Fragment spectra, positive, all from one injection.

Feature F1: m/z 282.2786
242.2847=100
282.2789=71 = precursor
57.0704=25 = C4H9+
240.2691=21 = C16H34N+
71.0860=20 = C5H11+
69.0702=18 = C5H9+
83.0858=17 = C6H11+
97.1013=15 = C7H13+
85.1014=14 = C6H13+
60.0450=13 = C2H6NO+
What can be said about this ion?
Best ion formula, uncertain: C18H36NO+. Observed at 7.5 min.
Candidates for C18H37NO2 [M+H-H2O]+, with the chance of each: 13% N-[(2S,3R)-3-hydroxyhexadecan-2-yl]acetamide, CCCCCCCCCCCCCC(O)C(C)NC(C)=O | 5% N-(16-hydroxyhexadecyl)acetamide, CC(=O)NCCCCCCCCCCCCCCCCO | 3% N-(1-hydroxyhexadecan-2-yl)acetamide, CCCCCCCCCCCCCCC(CO)NC(C)=O | 79% none of these

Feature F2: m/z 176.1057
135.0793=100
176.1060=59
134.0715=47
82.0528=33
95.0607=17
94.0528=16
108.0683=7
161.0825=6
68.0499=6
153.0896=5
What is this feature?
By mass alone: 68.0499 C4H6N+. Observed at 7.5 min.

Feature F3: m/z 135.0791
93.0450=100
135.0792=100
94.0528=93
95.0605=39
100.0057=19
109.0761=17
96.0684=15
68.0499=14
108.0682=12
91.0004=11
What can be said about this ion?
Losses from the precursor: HCN to 108.0682. By mass alone: 95.0605 C5H7N2+, 93.0450 C5H5N2+, 68.0499 C4H6N+. Observed at 7.5 min.

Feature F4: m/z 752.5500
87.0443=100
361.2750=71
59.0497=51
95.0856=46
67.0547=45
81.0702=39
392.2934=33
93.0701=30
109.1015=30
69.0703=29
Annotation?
By mass alone: 109.1015 C8H13+, 95.0856 C7H11+, 93.0701 C7H9+, 87.0443 C4H7O2+, 81.0702 C6H9+, 69.0703 C5H9+, 67.0547 C5H7+, 59.0497 C3H7O+. Formula candidates: C39H78NO12+ 0.23. Observed at 7.6 min.

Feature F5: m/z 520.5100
502.4986=100 = C34H64NO+
520.5101=79 = precursor
280.2633=75 = C18H34NO+
69.0703=39 = C5H9+
83.0859=34 = C6H11+
81.0702=34 = C6H9+
264.2685=28 = C18H34N+
67.0548=28 = C5H7+
95.0858=25 = C7H11+
93.0700=23 = C7H9+
What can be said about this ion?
Likely formula C34H67NO3 ([M+H-H2O]+, ion C34H66NO2+). Observed at 7.6 min.

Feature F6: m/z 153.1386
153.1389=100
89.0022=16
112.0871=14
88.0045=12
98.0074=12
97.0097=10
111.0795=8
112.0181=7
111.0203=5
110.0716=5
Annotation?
The ion is C9H17N2+. A better scan would help confirm this. Observed at 7.6 min.

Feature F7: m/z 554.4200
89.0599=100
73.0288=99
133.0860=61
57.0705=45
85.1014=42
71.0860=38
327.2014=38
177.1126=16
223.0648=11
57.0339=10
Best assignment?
By mass alone: 89.0599 C4H9O2+, 85.1014 C6H13+, 73.0288 C3H5O2+, 71.0860 C5H11+, 57.0705 C4H9+, 57.0339 C3H5O+. Observed at 7.6 min.

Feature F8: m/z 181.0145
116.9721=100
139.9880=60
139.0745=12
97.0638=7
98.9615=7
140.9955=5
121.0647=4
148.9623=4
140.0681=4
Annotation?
Likely inorganic or metal-containing ion. Observed at 7.6 min.

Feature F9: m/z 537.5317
282.2788=100 = C18H36NO+
281.2950=35 = C18H37N2+
299.3056=27 = C18H39N2O+
264.2686=7 = C18H34N+
283.2829=6
537.5288=6
239.2367=5 = C16H31O+
Best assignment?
Likely N-[2-(hexadecanoylamino)ethyl]hexadecanamide, CCCCCCCCCCCCCCCC(=O)NCCNC(=O)CCCCCCCCCCCCCCC or a close isomer (C34H68N2O2, [M+H]+). Observed at 7.6 min.
Candidates for C34H68N2O2 [M+H]+, with the chance of each: 71% N-[2-(hexadecanoylamino)ethyl]hexadecanamide, CCCCCCCCCCCCCCCC(=O)NCCNC(=O)CCCCCCCCCCCCCCC | 4% 2-hexyl-N-[2-(2-hexyldecanoylamino)ethyl]decanamide, CCCCCCCCC(CCCCCC)C(=O)NCCNC(=O)C(CCCCCC)CCCCCCCC | 25% none of these

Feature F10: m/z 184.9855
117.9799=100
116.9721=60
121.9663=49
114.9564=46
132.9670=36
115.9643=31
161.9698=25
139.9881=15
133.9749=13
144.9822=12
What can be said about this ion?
Likely inorganic or metal-containing ion. Observed at 7.6 min.

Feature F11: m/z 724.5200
361.2742=100 = C23H37O3+
120.9663=96
95.0858=87 = C7H11+
164.0086=79 = C2H8NNaO4P+
81.0701=70 = C6H9+
87.0443=61 = C4H7O2+
67.0547=61 = C5H7+
364.2612=57
79.0546=53 = C6H7+
119.0857=49 = C9H11+
Which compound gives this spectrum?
Tentatively the lipid PE O-34:2 (C39H76NO7P, [M+Na]+). Observed at 7.6 min.

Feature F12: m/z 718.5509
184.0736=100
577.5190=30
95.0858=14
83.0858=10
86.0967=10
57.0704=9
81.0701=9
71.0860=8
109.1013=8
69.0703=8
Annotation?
By mass alone: 109.1013 C8H13+, 95.0858 C7H11+, 86.0967 C5H12N+, 83.0858 C6H11+, 81.0701 C6H9+, 71.0860 C5H11+, 69.0703 C5H9+, 57.0704 C4H9+. Observed at 7.6 min.

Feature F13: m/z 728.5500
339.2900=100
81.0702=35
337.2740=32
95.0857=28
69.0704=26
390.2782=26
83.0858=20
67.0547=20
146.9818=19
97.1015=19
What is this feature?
Best ion formula, uncertain: C41H77NO7P+. What was isolated is the M+2 isotope of that ion. Observed at 7.6 min.

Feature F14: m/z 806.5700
184.0735=100
146.9819=96 = C2H5NaO4P+
86.0966=46 = C5H12N+
623.5015=21
81.0702=15 = C6H9+
95.0856=13 = C7H11+
67.0547=10 = C5H7+
109.1013=9 = C8H13+
93.0700=9 = C7H9+
367.3574=5 = C24H47O2+
Annotation?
Best ion formula, uncertain: C44H82NNaO8P+. Observed at 7.7 min.

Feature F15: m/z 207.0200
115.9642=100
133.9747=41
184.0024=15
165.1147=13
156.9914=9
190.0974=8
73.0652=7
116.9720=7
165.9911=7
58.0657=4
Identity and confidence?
Likely inorganic or metal-containing ion. A better scan would help confirm this. Observed at 7.7 min.

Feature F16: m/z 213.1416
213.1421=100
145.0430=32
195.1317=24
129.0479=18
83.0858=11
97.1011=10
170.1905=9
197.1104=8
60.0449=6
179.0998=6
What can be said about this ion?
Losses from the precursor: H2O to 195.1317. By mass alone: 97.1011 C7H13+, 83.0858 C6H11+. Observed at 7.7 min.

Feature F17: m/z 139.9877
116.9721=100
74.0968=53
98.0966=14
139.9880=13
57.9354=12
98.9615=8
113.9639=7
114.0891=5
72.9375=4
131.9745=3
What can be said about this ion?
Likely inorganic or metal-containing ion. A better scan would help confirm this. Observed at 7.7 min.

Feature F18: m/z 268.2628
90.9768=100
268.2634=64 = precursor
226.2535=31 = C15H32N+
158.9644=24
69.0703=24 = C5H9+
83.0858=21 = C6H11+
97.1014=18 = C7H13+
60.0449=13 = C2H6NO+
111.1170=12 = C8H15+
57.0705=11 = C4H9+
What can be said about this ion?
Best ion formula, uncertain: C17H34NO+. Observed at 7.7 min.
Candidates for C17H33NO [M+H]+, with the chance of each: 37% N-[(E)-pentadec-2-enyl]acetamide, CCCCCCCCCCCCC=CCNC(C)=O | 63% none of these

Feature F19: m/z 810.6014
184.0736=100 = C5H15NO4P+
146.9819=99
86.0966=52 = C5H12N+
627.5331=12 = C41H71O4+
95.0857=8 = C7H11+
81.0701=7 = C6H9+
207.9984=6
57.0704=6 = C4H9+
751.5259=6 = C43H76O8P+
69.0703=5 = C5H9+
Annotation?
Likely formula C46H84NO8P ([M+H]+, ion C46H85NO8P+). Likely class: Glycerophospholipids. A better scan would help confirm this. Observed at 7.7 min.

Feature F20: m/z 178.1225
178.1228=100 = precursor
119.0493=49 = C8H7O+
58.0657=19 = C3H8N+
91.0544=12 = C7H7+
138.9928=6
155.9749=5
128.9509=2
59.0735=2
Which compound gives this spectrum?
Likely formula C11H16NO ([M]+, ion C11H16NO+). A better scan would help confirm this. Observed at 7.7 min.
Candidates for C11H16NO [M]+, with the chance of each: 31% (2-formylphenyl)methyl-trimethylazanium, C[N+](C)(C)Cc1ccccc1C=O | 12% trimethyl(phenacyl)azanium, C[N+](C)(C)CC(=O)c1ccccc1 | 11% (3-formylphenyl)methyl-trimethylazanium, C[N+](C)(C)Cc1cccc(C=O)c1 | 9% (4-formylphenyl)methyl-trimethylazanium, C[N+](C)(C)Cc1ccc(C=O)cc1 | 37% none of these

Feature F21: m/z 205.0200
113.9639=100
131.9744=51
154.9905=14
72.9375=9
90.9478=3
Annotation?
Likely inorganic or metal-containing ion. Observed at 7.7 min.

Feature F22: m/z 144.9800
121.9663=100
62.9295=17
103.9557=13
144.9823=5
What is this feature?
Likely inorganic or metal-containing ion. A better scan would help confirm this. Observed at 7.7 min.

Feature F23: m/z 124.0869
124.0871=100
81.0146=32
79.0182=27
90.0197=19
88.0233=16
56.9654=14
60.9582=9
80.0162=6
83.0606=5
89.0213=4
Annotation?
Best ion formula, uncertain: C6H10N3+. Much of the strong signal is not assigned to this ion. Observed at 7.7 min.

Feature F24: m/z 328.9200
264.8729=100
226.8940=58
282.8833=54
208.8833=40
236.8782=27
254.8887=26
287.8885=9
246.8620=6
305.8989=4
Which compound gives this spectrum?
Likely inorganic or metal-containing ion. Observed at 7.7 min.

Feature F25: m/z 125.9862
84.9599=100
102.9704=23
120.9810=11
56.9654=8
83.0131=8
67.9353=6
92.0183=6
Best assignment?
Likely calcium adduct ion: CaC3H4NO2+. Observed at 7.8 min.

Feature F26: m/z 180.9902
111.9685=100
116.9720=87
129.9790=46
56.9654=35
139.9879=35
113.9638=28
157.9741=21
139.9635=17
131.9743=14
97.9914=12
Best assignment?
Likely inorganic or metal-containing ion. Observed at 7.8 min.

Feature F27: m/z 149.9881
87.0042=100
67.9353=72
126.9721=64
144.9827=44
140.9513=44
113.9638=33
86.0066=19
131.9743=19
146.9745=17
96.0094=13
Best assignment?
Likely inorganic or metal-containing ion. Observed at 7.8 min.

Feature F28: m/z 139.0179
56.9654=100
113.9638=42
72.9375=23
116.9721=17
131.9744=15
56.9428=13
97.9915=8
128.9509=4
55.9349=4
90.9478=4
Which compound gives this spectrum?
Likely inorganic or metal-containing ion. Observed at 7.8 min.

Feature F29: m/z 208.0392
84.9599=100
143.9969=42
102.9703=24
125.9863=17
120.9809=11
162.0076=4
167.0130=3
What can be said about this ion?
Likely calcium adduct ion: CaC7H10N3O2+. Observed at 7.8 min.

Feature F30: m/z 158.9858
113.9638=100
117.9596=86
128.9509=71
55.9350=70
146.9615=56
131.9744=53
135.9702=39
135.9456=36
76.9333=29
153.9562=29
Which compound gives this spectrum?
Likely inorganic or metal-containing ion. Observed at 7.8 min.

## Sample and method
Source: Homo sapiens
Acquired on: Q Exactive
Sample metadata: clinical group: healthy; method: C18 positive ESI, Q Exactive; material: vagina; extract: ethanol-water (9:1)
Data set: Amerindians UrbanizationGradient
